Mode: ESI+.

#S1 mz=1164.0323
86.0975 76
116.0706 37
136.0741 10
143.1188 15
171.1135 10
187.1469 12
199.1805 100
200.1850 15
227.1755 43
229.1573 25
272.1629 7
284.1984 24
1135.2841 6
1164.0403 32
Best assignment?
Low-mass fragments fit 143.1188 C7H15N2O+, 116.0706 C5H10NO2+, 86.0975 C5H12N+. Commonly read as 86.0975 (leucine or isoleucine immonium), though other structures fit. RT 5.4 min.

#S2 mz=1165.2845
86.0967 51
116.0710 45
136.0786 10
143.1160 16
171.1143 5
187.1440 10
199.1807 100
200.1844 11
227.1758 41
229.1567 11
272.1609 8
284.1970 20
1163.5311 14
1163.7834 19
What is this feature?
Low-mass fragments fit 116.0710 C5H10NO2+, 86.0967 C5H12N+. Commonly read as 86.0967 (leucine or isoleucine immonium), though other structures fit. RT 5.4 min.

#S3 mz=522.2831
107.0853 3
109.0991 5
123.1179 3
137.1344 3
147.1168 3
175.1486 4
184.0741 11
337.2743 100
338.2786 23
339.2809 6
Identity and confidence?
Tentatively the lipid LPS 18:2 (C24H44NO9P, [M+H]+). RT 6.5 min.
Peak assignments: 337.2743 = C21H37O3+ | 184.0741 = C5H15NO4P+ | 175.1486 = C13H19+

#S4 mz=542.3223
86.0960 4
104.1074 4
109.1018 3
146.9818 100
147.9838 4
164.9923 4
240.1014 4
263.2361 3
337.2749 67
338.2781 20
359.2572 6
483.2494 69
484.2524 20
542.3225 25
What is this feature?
C26H50NNaO7P+; most likely C26H50NO7P as [M+Na]+. No structure assigned. Class: Glycerophospholipids. RT 6.7 min.
Peak assignments: 542.3225 = precursor | 483.2494 = C23H41NaO7P+ (C3H9N lost) | 337.2749 = C21H37O3+ | 164.9923 = C2H7NaO5P+ | 146.9818 = C2H5NaO4P+ | 86.0960 = C5H12N+

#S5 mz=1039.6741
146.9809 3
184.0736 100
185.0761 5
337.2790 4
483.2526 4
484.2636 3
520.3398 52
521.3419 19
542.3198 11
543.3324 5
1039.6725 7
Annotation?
Tentative composition C52H101N2O14P2+. RT 6.7 min.
Peak assignments: 1039.6725 = precursor | 184.0736 = C5H15NO4P+

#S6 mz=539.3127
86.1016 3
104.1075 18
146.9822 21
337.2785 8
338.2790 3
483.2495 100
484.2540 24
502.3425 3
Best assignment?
Mass differences fit C4H8 to 483.2495. Low-mass fragments fit 104.1075 C5H14NO+. Commonly read as 104.1075 (choline), though other structures fit. RT 6.8 min.

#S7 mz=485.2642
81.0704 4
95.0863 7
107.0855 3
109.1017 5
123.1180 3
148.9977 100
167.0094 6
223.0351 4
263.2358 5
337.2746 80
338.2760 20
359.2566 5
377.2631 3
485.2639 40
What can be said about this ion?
Tentatively CCCCCC=CCC=CCCCCCCCC(=O)OCC(O)COP(=O)(O)OCC or a related isomer (C23H43O7P, [M+Na]+). Class: Glycerophospholipids. RT 7.4 min.
Ranked candidates for C23H43O7P [M+Na]+: CCCCCC=CCC=CCCCCCCCC(=O)OCC(O)COP(=O)(O)OCC (0.35) | CCCCCC=CCC=CCCCCCCCC(=O)OCC(O)COP(=O)(OC)OC (in silico) (0.07) | not listed (0.58)
Peak assignments: 485.2639 = precursor | 359.2566 = C21H36NaO3+ | 337.2746 = C21H37O3+ | 263.2358 = C16H32NaO+ | 223.0351 = C5H13NaO6P+ | 167.0094 = C2H9NaO5P+ | 148.9977 = C2H7NaO4P+ | 109.1017 = C8H13+ | 95.0863 = C7H11+

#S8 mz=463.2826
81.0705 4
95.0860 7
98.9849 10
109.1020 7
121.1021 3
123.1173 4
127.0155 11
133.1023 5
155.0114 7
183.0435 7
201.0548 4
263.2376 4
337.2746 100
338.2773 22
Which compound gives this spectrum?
Tentatively CCCCCC=CCC=CCCCCCCCC(=O)OCC(O)COP(=O)(O)OCC or a related isomer (C23H43O7P, [M+H]+). Class: Glycerophospholipids. RT 7.4 min.
Ranked candidates for C23H43O7P [M+H]+: CCCCCC=CCC=CCCCCCCCC(=O)OCC(O)COP(=O)(O)OCC (0.41) | CCCCCC=CCC=CCCCCCCCC(=O)OC(CO)COP(=O)(O)OCC (in silico) (0.05) | not listed (0.54)
Peak assignments: 337.2746 = C21H37O3+ | 263.2376 = C18H31O+ | 183.0435 = C12H7O2+ | 155.0114 = C3H8O5P+ | 133.1023 = C10H13+ | 127.0155 = C2H8O4P+ | 123.1173 = C9H15+ | 109.1020 = C8H13+ | 98.9849 = H4O4P+ | 95.0860 = C7H11+

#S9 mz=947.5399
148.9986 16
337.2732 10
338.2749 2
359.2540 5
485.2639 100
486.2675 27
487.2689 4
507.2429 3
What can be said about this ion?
Tentative composition C46H86NaO14P2+. RT 7.4 min.
Peak assignments: 148.9986 = C2H7NaO4P+

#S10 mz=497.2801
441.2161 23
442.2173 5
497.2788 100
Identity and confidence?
C28H43NaO4P+; most likely C28H43O4P as [M+Na]+. No structure assigned. Class: Organic phosphoric acids and derivatives. Another ion of the same compound would help confirm this. RT 8.1 min.
Peak assignments: 497.2788 = precursor | 441.2161 = C24H35NaO4P+ (C4H8 lost)

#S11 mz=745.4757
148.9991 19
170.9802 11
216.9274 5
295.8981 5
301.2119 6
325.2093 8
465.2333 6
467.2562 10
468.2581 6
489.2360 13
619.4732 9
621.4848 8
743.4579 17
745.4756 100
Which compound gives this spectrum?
Tentative composition C41H71NaO8P+. A better scan would help confirm this. RT 10.9 min.

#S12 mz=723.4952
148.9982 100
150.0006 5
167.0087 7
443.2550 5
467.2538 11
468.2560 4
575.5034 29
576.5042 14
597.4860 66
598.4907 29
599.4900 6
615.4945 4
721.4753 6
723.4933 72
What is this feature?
Tentatively CCCCCC=CCC=CCCCCCCCC(=O)OCC(COP(=O)(O)OCC)OC(=O)CCCCCCCCCCCCCCC or a related isomer (C39H73O8P, [M+Na]+). Class: Glycerophospholipids. RT 11.0 min.
Ranked candidates for C39H73O8P [M+Na]+: 1-palmitoyl-2-linoleoyl-glycero-3-phosphoethanol, CCCCCC=CCC=CCCCCCCCC(=O)OC(COC(=O)CCCCCCCCCCCCCCC)COP(=O)(O)OCC (0.30) | CCCCCC=CCC=CCCCCCCCC(=O)OCC(COP(=O)(O)OCC)OC(=O)CCCCCCCCCCCCCCC (0.20) | CCCCCC=CCC=CCCCCCCCC(=O)OC(COC(=O)C(C)CCCCCCCCCCCCC)COP(=O)(O)OCC (0.04) | not listed (0.46)
Peak assignments: 723.4933 = precursor | 615.4945 = C37H68NaO5+ | 467.2538 = C23H41NaO6P+ | 167.0087 = C2H9NaO5P+ | 148.9982 = C2H7NaO4P+

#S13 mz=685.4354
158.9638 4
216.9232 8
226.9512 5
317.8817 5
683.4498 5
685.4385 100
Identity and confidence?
Composition C42H63NaO4P+; not identified further. Another ion of the same compound would help confirm this. RT 11.7 min.

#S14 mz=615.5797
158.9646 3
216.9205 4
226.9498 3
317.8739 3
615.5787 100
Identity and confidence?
Composition C38H76N2NaO2+; not identified further. Another ion of the same compound would help confirm this. RT 11.8 min.

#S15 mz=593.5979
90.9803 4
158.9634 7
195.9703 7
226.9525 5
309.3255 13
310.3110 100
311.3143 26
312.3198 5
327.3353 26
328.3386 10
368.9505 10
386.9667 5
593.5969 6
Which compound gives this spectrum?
Tentatively CCCCCCCCCCCCCCCCCC(=O)NCCNC(=O)CCCCCCCCCCCCCCCCC or a related isomer (C38H76N2O2, [M+H]+). A better scan would help confirm this. RT 11.9 min.
Ranked candidates for C38H76N2O2 [M+H]+: CCCCCCCCCCCCCCCCCC(=O)NCCNC(=O)CCCCCCCCCCCCCCCCC (0.68) | not listed (0.32)
Peak assignments: 593.5969 = precursor | 310.3110 = C20H40NO+ | 309.3255 = C20H41N2+

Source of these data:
Sample origin: Solanum lycopersicum
Mass spectrometer: maXis
Sample: origin: USA; strain: tomato; extract: ethanol-water (19:1); treatment: fresh; setting: Farmer's Market; method: C18 reverse phase, positive ESI, maXis Impact; material: tomato fruit
Study: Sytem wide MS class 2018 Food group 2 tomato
Tags: tomato, food, GFOP
